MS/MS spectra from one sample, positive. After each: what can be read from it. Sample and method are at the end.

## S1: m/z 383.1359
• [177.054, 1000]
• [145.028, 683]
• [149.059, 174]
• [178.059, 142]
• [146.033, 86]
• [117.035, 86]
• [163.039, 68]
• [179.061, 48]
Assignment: Peaks explained: 177.054 C10H9O3+, 149.059 C9H9O2+, 145.028 C9H5O2+. Tentatively Methyl 3-O-feruloylquinate, COC(=O)C1(O)CC(O)C(O)C(OC(=O)C=Cc2ccc(O)c(OC)c2)C1 or a related isomer (C18H22O9, [M+H]+). Observed at 3.8 min.
Chance of each structure for C18H22O9 [M+H]+: Methyl 3-O-feruloylquinate, COC(=O)C1(O)CC(O)C(O)C(OC(=O)C=Cc2ccc(O)c(OC)c2)C1 0.20; COC(=O)C1(O)CC(O)C(OC(=O)C=Cc2ccc(O)c(OC)c2)C(O)C1 0.11; none of these 0.69

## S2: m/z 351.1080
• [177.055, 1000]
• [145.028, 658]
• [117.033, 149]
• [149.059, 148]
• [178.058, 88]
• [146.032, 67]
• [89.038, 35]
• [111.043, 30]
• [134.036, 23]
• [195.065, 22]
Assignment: Assigned ions: 177.055 C10H9O3+, 149.059 C9H9O2+, 145.028 C9H5O2+, 117.033 C8H5O+. Composition C17H19O8+; not identified further. Likely class: Cinnamic acids and derivatives. Observed at 3.9 min.
Chance of each structure: 3-O-Feruloylquinic acid, COc1cc(C=CC(=O)OC2CC(O)(C(=O)O)CC(O)C2O)ccc1O as [M+H-H2O]+ 0.30; 3-Feruloyl-1,5-quinolactone, COc1cc(C=CC(=O)OC2CC3(O)CC(OC3=O)C2O)ccc1O as [M+H]+ 0.10; 4-Feruloyl-1,5-quinolactone, COc1cc(C=CC(=O)OC2C(O)CC3(O)CC2OC3=O)ccc1O as [M+H]+ 0.08; 4-Feruloylquinic acid, COc1cc(C=CC(=O)OC2C(O)CC(O)(C(=O)O)CC2O)ccc1O as [M+H-H2O]+ 0.07; COc1cc(C=CC(=O)OC2CC(C(=O)O)=CC(O)C2O)ccc1O as [M+H]+ 0.04; none of these 0.41

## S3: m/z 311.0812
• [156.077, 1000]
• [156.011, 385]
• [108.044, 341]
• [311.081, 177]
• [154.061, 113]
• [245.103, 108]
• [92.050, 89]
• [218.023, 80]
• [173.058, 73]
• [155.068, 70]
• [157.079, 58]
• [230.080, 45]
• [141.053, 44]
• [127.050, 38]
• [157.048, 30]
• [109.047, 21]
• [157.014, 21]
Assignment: Fragment formulas: 156.077 C6H10N3O2+, 156.011 C6H6NO2S+, 154.061 C6H8N3O2+, 108.044 C6H6NO+. Likely Sulfadimethoxine, COc1cc(NS(=O)(=O)c2ccc(N)cc2)nc(OC)n1 (C12H14N4O4S, [M+H]+). Likely class: Benzene and substituted derivatives. Observed at 4.3 min.
Chance of each structure for C12H14N4O4S [M+H]+: Sulfadimethoxine, COc1cc(NS(=O)(=O)c2ccc(N)cc2)nc(OC)n1 0.79; sulphamoprine, COc1cc(OC)nc(NS(=O)(=O)c2ccc(N)cc2)n1 0.09; Sulfadoxine, COc1ncnc(NS(=O)(=O)c2ccc(N)cc2)c1OC 0.05; none of these 0.07

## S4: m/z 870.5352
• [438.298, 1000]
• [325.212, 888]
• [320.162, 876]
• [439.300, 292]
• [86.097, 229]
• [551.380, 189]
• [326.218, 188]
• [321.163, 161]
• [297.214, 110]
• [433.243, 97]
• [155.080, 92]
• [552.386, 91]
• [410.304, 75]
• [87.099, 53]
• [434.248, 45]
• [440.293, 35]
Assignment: Assigned ions: 297.214 C11H29N4O5+, 86.097 C5H12N+. Tentative composition C45H72N7O10+. Observed at 6.7 min.

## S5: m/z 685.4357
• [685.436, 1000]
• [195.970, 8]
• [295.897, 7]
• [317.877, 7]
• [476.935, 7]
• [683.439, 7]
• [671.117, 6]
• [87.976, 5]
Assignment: Composition C42H63NaO4P+; not identified further. This ion alone may not settle the call. Observed at 11.7 min.

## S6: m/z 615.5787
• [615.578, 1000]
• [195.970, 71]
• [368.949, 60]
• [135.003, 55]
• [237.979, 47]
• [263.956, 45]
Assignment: Composition C38H76N2NaO2+; not identified further. This ion alone may not settle the call. Observed at 11.9 min.

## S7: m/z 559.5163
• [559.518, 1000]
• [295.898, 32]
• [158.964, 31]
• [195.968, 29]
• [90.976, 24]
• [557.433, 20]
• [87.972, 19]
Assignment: Composition C34H68N2NaO2+; not identified further. This ion alone may not settle the call. Observed at 11.9 min.

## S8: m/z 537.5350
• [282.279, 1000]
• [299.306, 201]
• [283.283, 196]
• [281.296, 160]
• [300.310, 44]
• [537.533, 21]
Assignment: Main product ions: 299.306 C18H39N2O+, 282.279 C18H36NO+, 281.296 C18H37N2+. Tentatively N-[2-(hexadecanoylamino)ethyl]hexadecanamide, CCCCCCCCCCCCCCCC(=O)NCCNC(=O)CCCCCCCCCCCCCCC or a related isomer (C34H68N2O2, [M+H]+). Likely class: Fatty Acyls. Observed at 12.0 min.
Chance of each structure for C34H68N2O2 [M+H]+: N-[2-(hexadecanoylamino)ethyl]hexadecanamide, CCCCCCCCCCCCCCCC(=O)NCCNC(=O)CCCCCCCCCCCCCCC 0.68; none of these 0.32

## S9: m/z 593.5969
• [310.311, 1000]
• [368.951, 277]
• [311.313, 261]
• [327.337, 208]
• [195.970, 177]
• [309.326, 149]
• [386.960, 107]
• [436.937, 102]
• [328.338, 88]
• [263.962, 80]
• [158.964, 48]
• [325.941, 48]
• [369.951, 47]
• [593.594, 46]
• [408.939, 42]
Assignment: Assigned ions: 327.337 C20H43N2O+, 310.311 C20H40NO+, 309.326 C20H41N2+. Likely CCCCCCCCCCCCCCCCCC(=O)NCCNC(=O)CCCCCCCCCCCCCCCCC or a close isomer (C38H76N2O2, [M+H]+). Likely class: Fatty Acyls. Observed at 12.0 min.
Chance of each structure for C38H76N2O2 [M+H]+: CCCCCCCCCCCCCCCCCC(=O)NCCNC(=O)CCCCCCCCCCCCCCCCC 0.74; none of these 0.26

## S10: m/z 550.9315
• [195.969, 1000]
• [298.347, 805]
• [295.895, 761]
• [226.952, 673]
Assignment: Likely inorganic or metal-containing ion. Observed at 13.0 min.

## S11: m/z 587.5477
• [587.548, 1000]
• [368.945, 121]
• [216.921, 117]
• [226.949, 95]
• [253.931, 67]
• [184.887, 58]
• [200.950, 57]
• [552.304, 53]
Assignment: Likely inorganic or metal-containing ion. Observed at 13.1 min.

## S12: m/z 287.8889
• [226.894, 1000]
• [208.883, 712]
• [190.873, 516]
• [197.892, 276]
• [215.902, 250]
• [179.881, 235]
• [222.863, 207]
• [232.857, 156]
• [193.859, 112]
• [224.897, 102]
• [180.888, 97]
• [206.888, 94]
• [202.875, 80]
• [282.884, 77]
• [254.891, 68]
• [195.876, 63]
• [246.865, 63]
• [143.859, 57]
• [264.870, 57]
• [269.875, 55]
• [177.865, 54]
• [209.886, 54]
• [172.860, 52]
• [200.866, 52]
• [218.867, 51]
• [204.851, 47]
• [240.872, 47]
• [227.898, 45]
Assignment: Likely inorganic or metal-containing ion. Observed at 13.3 min.

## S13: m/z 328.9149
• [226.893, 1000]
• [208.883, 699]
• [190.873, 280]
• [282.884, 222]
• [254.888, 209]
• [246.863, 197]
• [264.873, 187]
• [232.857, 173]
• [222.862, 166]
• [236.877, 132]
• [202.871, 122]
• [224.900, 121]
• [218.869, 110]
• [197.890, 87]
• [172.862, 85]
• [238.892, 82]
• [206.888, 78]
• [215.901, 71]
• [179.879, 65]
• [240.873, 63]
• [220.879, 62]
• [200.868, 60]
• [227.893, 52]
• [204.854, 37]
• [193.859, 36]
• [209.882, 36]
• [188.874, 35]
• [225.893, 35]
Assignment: Likely inorganic or metal-containing ion. Observed at 13.3 min.

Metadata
Organism or sample type: Coffea arabica
MS platform: maXis
This injection: material: solid coffee (ground or whole beans); coffee form: ground; extract: ethanol-water (19:1); latitude and longitude as deposited: 32.87 N, 117.23 W; method: C18 reverse phase UHPLC, maXis Impact HD, ESI positive
Study: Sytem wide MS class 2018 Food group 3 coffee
